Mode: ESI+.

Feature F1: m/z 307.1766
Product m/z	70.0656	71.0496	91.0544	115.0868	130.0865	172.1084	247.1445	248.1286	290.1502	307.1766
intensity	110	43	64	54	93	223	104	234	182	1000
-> [M+H]+ of C15H22N4O3; best candidate, uncertain: COC(=O)C(CCCN=C(N)N)NC(=O)Cc1ccccc1. Class: Carboxylic acids and derivatives. Estimated probability 0.59. It comes off at 149 s.
Structure candidates for C15H22N4O3 [M+H]+, most likely first: COC(=O)C(CCCN=C(N)N)NC(=O)Cc1ccccc1: 0.59; something else: 0.41
Peak formulas, by exact mass: 307.1766: C15H23N4O3+ (precursor); 290.1502: C15H20N3O3+ (NH3 lost); 248.1286: C14H18NO3+ (CH5N3 lost); 247.1445: C14H19N2O2+ (CH4N2O lost); 172.1084: C7H14N3O2+; 130.0865: C6H12NO2+; 115.0868: C5H11N2O+; 91.0544: C7H7+; 71.0496: C4H7O+; 70.0656: C4H8N+

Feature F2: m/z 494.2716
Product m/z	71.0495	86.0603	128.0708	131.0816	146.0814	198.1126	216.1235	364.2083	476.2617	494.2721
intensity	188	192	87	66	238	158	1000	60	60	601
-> Formula candidates: C21H40N3O10+ (98% of fragment height). Top candidate: [M+H]+ of C21H39N3O10. If C21H40N3O10+: main product ions: 476.2617 C21H38N3O9+, 364.2083 C15H30N3O7+, 216.1235 C10H18NO4+, 198.1126 C10H16NO3+, 146.0814 C6H12NO3+, 131.0816 C5H11N2O2+, 128.0708 C6H10NO2+, 86.0603 C4H8NO+, 71.0495 C4H7O+. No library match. It comes off at 115 s.

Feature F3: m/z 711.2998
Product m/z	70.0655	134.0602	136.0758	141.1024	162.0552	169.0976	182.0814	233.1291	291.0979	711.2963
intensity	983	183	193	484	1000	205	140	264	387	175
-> Fragments with one fitting formula: 169.0976 C8H13N2O2+, 141.1024 C7H13N2O+, 136.0758 C8H10NO+, 70.0655 C4H8N+. Formula: undetermined. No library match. It comes off at 159 s.

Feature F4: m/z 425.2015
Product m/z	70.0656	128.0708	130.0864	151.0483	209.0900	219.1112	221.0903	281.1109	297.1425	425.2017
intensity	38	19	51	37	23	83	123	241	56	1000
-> Fragments with one fitting formula: 130.0864 C6H12NO2+, 128.0708 C6H10NO2+, 70.0656 C4H8N+. Formula: undetermined. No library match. It comes off at 150 s.

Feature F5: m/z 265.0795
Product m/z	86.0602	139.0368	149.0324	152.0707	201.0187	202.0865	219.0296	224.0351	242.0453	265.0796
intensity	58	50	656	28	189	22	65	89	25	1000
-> Tentatively Thymidine, Cc1cn(C2CC(O)C(CO)O2)c(=O)[nH]c1=O or a related isomer (C10H14N2O5, [M+Na]+). Class: Pyrimidine nucleosides. Estimated probability 0.62. It comes off at 33 s.
Structure candidates for C10H14N2O5 [M+Na]+, most likely first: Thymidine, Cc1cn(C2CC(O)C(CO)O2)c(=O)[nH]c1=O: 0.30; something else: 0.70
Peak formulas, by exact mass: 265.0796: C10H14N2NaO5+ (precursor); 152.0707: C8H10NO2+; 149.0324: C5H6N2NaO2+; 139.0368: C5H8NaO3+; 86.0602: C4H8NO+

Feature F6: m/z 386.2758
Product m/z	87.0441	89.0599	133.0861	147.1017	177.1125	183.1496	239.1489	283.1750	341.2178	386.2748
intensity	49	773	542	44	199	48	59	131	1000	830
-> Mass differences fit C2H7N to 341.2178. Fragments with one fitting formula: 89.0599 C4H9O2+. Formula: undetermined. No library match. It comes off at 152 s.

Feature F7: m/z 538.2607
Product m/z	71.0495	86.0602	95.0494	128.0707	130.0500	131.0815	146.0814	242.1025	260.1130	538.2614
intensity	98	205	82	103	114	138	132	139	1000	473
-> Fragments with one fitting formula: 146.0814 C6H12NO3+, 131.0815 C5H11N2O2+, 130.0500 C5H8NO3+, 128.0707 C6H10NO2+, 95.0494 C6H7O+, 86.0602 C4H8NO+, 71.0495 C4H7O+. Formula candidates: C22H40N3O12+ (96% of fragment height). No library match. It comes off at 87 s.

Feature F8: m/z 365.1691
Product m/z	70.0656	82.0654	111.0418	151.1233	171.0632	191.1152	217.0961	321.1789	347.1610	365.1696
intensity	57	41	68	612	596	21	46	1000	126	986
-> Mass differences fit CO2 to 321.1789. Fragments with one fitting formula: 151.1233 C9H15N2+, 70.0656 C4H8N+. Formula candidates: C16H26N2NaO6+ (84% of fragment height). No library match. It comes off at 161 s.

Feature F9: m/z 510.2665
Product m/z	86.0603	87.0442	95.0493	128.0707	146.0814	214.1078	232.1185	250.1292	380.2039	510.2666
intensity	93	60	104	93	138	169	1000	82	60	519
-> Fragments with one fitting formula: 146.0814 C6H12NO3+, 128.0707 C6H10NO2+, 95.0493 C6H7O+, 87.0442 C4H7O2+, 86.0603 C4H8NO+. Formula candidates: C21H40N3O11+ (100% of fragment height). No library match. It comes off at 108 s.

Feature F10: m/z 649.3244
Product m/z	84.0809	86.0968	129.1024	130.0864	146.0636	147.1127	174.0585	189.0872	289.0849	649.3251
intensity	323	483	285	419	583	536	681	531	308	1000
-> Fragments with one fitting formula: 147.1127 C6H15N2O2+, 130.0864 C6H12NO2+, 129.1024 C6H13N2O+, 86.0968 C5H12N+, 84.0809 C5H10N+. Formula: undetermined. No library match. It comes off at 166 s.

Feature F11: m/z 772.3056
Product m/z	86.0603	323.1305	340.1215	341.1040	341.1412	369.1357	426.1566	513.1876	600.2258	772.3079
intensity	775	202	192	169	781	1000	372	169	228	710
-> Fragments with one fitting formula: 86.0603 C4H8NO+. Formula: undetermined. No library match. It comes off at 95 s.

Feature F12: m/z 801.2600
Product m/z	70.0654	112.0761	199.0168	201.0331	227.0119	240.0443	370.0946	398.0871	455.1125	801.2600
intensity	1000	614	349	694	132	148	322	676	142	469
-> Fragments with one fitting formula: 112.0761 C6H10NO+, 70.0654 C4H8N+. Formula: undetermined. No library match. It comes off at 118 s.

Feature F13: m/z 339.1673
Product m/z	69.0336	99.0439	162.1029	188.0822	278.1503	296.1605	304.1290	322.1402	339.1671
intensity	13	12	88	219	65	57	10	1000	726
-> Likely formula C15H22N4O5 ([M+H]+, ion C15H23N4O5+). Estimated probability 0.72. It comes off at 137 s.
Structure candidates for C15H22N4O5 [M+H]+, most likely first: Cc1cc2nc(NC(N)=O)n(CC(O)C(O)C(O)CO)c2cc1C (in silico): 0.14; something else: 0.86
Peak formulas, by exact mass: 339.1671: C15H23N4O5+ (precursor); 322.1402: C15H20N3O5+ (NH3 lost); 296.1605: C14H22N3O4+ (HNCO lost); 278.1503: C14H20N3O3+ (CH3NO2 lost); 188.0822: C10H10N3O+; 162.1029: C9H12N3+

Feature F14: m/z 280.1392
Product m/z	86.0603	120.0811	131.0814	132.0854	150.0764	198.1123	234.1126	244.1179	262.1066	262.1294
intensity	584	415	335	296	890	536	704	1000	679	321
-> Best ion formula, uncertain: C11H22NO7+. Estimated probability 0.84. It comes off at 34 s.
Structure candidates for C11H21NO7 [M+H]+, most likely first: CC(C)C(NCC(=O)C(O)C(O)C(O)CO)C(=O)O: 0.14; CC(=O)NC1C(O)CC(C)(O)OC1C(O)C(O)CO: 0.05; something else: 0.81
Peak formulas, by exact mass: 262.1294: C11H20NO6+ (H2O lost); 244.1179: C11H18NO5+ (2 H2O lost); 198.1123: C10H16NO3+ (CH6O4 lost); 150.0764: C5H12NO4+; 120.0811: C8H10N+; 86.0603: C4H8NO+

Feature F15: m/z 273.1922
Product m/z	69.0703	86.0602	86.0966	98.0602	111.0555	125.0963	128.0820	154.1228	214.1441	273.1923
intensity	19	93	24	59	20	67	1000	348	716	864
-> Likely formula C12H24N4O3 ([M+H]+, ion C12H25N4O3+). Class: Carboxylic acids and derivatives. Estimated probability 0.74. It comes off at 170 s.
Structure candidates for C12H24N4O3 [M+H]+, most likely first: COC(=O)C(CC(C)C)NC(=O)CCCN=C(N)N (in silico): 0.15; something else: 0.85
Peak formulas, by exact mass: 273.1923: C12H25N4O3+ (precursor); 214.1441: C11H20NO3+ (CH5N3 lost); 154.1228: C9H16NO+; 128.0820: C5H10N3O+; 125.0963: C8H13O+; 98.0602: C5H8NO+; 86.0602: C4H8NO+

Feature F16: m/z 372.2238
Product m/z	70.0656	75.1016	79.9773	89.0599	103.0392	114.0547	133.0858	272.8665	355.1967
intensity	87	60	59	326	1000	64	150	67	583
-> Likely formula C15H30O9 ([M+NH4]+, ion C15H34NO9+). This scan alone may not settle the call. Estimated probability 0.76. It comes off at 158 s.
Structure candidates for C15H30O9 [M+NH4]+, most likely first: O=COCCOCCOCCOCCOCCOCCOCCO (in silico): 0.16; O=C(O)CCOCCOCCOCCOCCOCCOCCO: 0.04; something else: 0.80
Peak formulas, by exact mass: 355.1967: C15H31O9+ (NH3 lost); 103.0392: C4H7O3+; 89.0599: C4H9O2+

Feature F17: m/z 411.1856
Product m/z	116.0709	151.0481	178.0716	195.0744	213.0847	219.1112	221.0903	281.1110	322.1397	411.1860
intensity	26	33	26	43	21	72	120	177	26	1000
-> Likely formula C16H28N4O7 ([M+Na]+, ion C16H28N4NaO7+). Estimated probability 0.81. It comes off at 119 s.
Peak formulas, by exact mass: 411.1860: C16H28N4NaO7+ (precursor); 322.1397: C15H20N3O5+ (CH8NNaO2 lost); 281.1110: C11H18N2NaO5+; 221.0903: C9H14N2NaO3+; 219.1112: C10H16N2NaO2+; 213.0847: C7H14N2NaO4+; 195.0744: C7H12N2NaO3+; 178.0716: C6H12NO5+; 151.0481: C5H8N2NaO2+; 116.0709: C5H10NO2+

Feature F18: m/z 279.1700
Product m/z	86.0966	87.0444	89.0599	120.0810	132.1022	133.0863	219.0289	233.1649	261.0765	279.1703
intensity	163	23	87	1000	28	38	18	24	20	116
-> Tentatively H-Phe-Leu-OH, CC(C)CC(NC(=O)C(N)Cc1ccccc1)C(=O)O or a related isomer (C15H22N2O3, [M+H]+). Class: Carboxylic acids and derivatives. Estimated probability 0.54. It comes off at 175 s.
Peak formulas, by exact mass: 279.1703: C15H23N2O3+ (precursor); 120.0810: C8H10N+; 86.0966: C5H12N+

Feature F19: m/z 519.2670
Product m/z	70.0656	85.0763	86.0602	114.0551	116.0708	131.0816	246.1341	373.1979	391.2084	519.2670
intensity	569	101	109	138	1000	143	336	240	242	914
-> Fragments with one fitting formula: 131.0816 C5H11N2O2+, 116.0708 C5H10NO2+, 114.0551 C5H8NO2+, 86.0602 C4H8NO+, 85.0763 C4H9N2+, 70.0656 C4H8N+. Formula candidates: C22H39N4O10+ (100% of fragment height). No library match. It comes off at 164 s.

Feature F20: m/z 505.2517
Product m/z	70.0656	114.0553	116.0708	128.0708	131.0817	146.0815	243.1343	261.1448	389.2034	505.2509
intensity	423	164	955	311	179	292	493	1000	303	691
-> Fragments with one fitting formula: 146.0815 C6H12NO3+, 131.0817 C5H11N2O2+, 128.0708 C6H10NO2+, 116.0708 C5H10NO2+, 114.0553 C5H8NO2+, 70.0656 C4H8N+. Formula candidates: C21H37N4O10+ (100% of fragment height). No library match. It comes off at 138 s.

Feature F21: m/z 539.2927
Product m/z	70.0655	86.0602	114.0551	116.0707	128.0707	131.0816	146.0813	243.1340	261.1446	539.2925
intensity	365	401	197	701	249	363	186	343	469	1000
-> Formula candidates: C22H43N4O11+ (97% of fragment height). If C22H43N4O11+: peaks explained: 261.1446 C11H21N2O5+, 243.1340 C11H19N2O4+, 146.0813 C6H12NO3+, 131.0816 C5H11N2O2+, 128.0707 C6H10NO2+, 116.0707 C5H10NO2+, 114.0551 C5H8NO2+, 86.0602 C4H8NO+, 70.0655 C4H8N+. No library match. It comes off at 32 s.

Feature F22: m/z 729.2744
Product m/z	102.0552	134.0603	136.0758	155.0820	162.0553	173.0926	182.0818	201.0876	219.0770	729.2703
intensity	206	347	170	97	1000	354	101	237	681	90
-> Fragments with one fitting formula: 173.0926 C7H13N2O3+, 155.0820 C7H11N2O2+, 136.0758 C8H10NO+, 102.0552 C4H8NO2+. Formula candidates: C32H45N2O17+ (100% of fragment height). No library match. It comes off at 150 s.

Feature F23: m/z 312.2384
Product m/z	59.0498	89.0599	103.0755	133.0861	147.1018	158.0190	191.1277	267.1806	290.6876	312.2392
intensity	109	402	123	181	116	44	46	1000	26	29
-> Best ion formula, uncertain: C14H34NO6+. The call may need more than this one scan. Estimated probability 0.74. It comes off at 141 s.
Peak formulas, by exact mass: 312.2392: C14H34NO6+ (precursor); 267.1806: C12H27O6+ (C2H7N lost); 147.1018: C7H15O3+; 103.0755: C5H11O2+; 89.0599: C4H9O2+; 59.0498: C3H7O+

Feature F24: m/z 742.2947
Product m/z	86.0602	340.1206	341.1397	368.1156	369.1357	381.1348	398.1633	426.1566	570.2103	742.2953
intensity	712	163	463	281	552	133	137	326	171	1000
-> Fragments with one fitting formula: 86.0602 C4H8NO+. Formula: undetermined. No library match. It comes off at 91 s.

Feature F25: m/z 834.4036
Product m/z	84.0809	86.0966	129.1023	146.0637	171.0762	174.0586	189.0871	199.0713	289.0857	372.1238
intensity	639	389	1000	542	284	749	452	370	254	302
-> Fragments with one fitting formula: 171.0762 C7H11N2O3+, 129.1023 C6H13N2O+, 86.0966 C5H12N+, 84.0809 C5H10N+. Formula: undetermined. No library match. It comes off at 180 s.

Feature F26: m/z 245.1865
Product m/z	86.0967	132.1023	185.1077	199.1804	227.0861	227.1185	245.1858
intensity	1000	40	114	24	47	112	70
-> Likely formula C12H24N2O3 ([M+H]+, ion C12H25N2O3+). Class: Carboxylic acids and derivatives. Estimated probability 0.98. It comes off at 140 s.
Structure candidates for C12H24N2O3 [M+H]+, most likely first: Leucylleucine, CC(C)CC(N)C(=O)NC(CC(C)C)C(=O)O: 0.30; H-Leu-Ile-OH, CCC(C)C(NC(=O)C(N)CC(C)C)C(=O)O: 0.04; H-Ile-Leu-OH, CCC(C)C(N)C(=O)NC(CC(C)C)C(=O)O: 0.03; something else: 0.63
Peak formulas, by exact mass: 245.1858: C12H25N2O3+ (precursor); 86.0967: C5H12N+

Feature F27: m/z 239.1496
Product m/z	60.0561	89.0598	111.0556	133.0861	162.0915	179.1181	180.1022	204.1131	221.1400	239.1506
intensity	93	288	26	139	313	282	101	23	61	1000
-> The ion is C10H23O6+. This scan alone may not settle the call. It comes off at 63 s.

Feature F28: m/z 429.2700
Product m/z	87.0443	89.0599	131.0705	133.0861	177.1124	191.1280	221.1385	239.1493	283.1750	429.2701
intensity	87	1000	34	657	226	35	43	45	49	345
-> Likely formula C19H40O10 ([M+H]+, ion C19H41O10+). Estimated probability 0.85. It comes off at 185 s.
Structure candidates for C19H40O10 [M+H]+, most likely first: CC(O)COCCOCCOCCOCCOCCOCCOCCOCCO: 0.13; CC(CO)OCCOCCOCCOCCOCCOCCOCCOCCO (in silico): 0.06; OCCCOCCOCCOCCOCCOCCOCCOCCOCCO (in silico): 0.04; nonaethylene glycol monomethyl ether, COCCOCCOCCOCCOCCOCCOCCOCCOCCO: 0.04; something else: 0.73
Peak formulas, by exact mass: 429.2701: C19H41O10+ (precursor); 283.1750: C12H27O7+; 239.1493: C10H23O6+; 221.1385: C10H21O5+; 89.0599: C4H9O2+; 87.0443: C4H7O2+

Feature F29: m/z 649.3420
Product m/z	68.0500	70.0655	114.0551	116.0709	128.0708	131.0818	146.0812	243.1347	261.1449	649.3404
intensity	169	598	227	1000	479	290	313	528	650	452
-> Fragments with one fitting formula: 146.0812 C6H12NO3+, 131.0818 C5H11N2O2+, 128.0708 C6H10NO2+, 116.0709 C5H10NO2+, 114.0551 C5H8NO2+, 70.0655 C4H8N+, 68.0500 C4H6N+. Formula: undetermined. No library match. It comes off at 143 s.

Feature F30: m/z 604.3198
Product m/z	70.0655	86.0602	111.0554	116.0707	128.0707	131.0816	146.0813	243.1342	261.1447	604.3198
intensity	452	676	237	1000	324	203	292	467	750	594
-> Fragments with one fitting formula: 146.0813 C6H12NO3+, 131.0816 C5H11N2O2+, 128.0707 C6H10NO2+, 116.0707 C5H10NO2+, 111.0554 C5H7N2O+, 86.0602 C4H8NO+, 70.0655 C4H8N+. Formula candidates: C26H46N5O11+ (100% of fragment height). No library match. It comes off at 190 s.

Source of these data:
The study covers: Phaeomoniella chlamydospora, Phaeoacremonium aleophilum, Eutypa lata
Acquired on: Q Exactive
Study design: Non-targeted metabolomics of extracts from cultures of grapevine trunk disease fungi, aimed at detecting siderophores. Runs include culture extracts, blanks and pooled QC samples.
This injection: material: fungal culture extract
Study: Fungal Siderophores
Tags: Wine, Fungus, Siderophore
MassIVE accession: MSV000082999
